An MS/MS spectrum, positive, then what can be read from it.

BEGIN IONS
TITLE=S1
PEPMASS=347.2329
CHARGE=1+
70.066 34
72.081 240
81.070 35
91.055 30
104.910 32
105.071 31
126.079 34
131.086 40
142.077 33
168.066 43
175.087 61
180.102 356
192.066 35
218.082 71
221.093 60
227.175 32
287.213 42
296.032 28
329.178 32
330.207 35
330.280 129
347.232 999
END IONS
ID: Ion formula probably C20H31N2O3+. Retention time: 302 s.
Annotated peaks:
- 347.232 = C20H31N2O3+ precursor
- 330.207 = C20H28NO3+ (loss of NH3)
- 227.175 = C12H23N2O2+
- 218.082 = C12H12NO3+
- 180.102 = C10H14NO2+
- 175.087 = C10H11N2O+
- 168.066 = C8H10NO3+
- 131.086 = C10H11+
- 105.071 = C8H9+
- 91.055 = C7H7+
- 81.070 = C6H9+
- 72.081 = C4H10N+
- 70.066 = C4H8N+

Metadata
Sample origin: Mus musculus
Acquired on: Q Exactive
Study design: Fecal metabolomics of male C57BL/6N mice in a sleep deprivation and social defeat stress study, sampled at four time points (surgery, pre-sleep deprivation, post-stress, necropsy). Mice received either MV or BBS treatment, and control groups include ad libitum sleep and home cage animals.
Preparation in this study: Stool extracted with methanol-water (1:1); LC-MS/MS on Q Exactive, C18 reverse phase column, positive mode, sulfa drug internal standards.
Latitude and longitude as deposited: 42.06 N, 87.67 W
Strain: C57BL/6N
Treatment: BBS (control)
Material: stool
Time: surgery
Method: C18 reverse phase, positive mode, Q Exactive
Extract: methanol-water (1:1)
Sleep: sleep deprivation
Dataset: ONR Primary - Stool
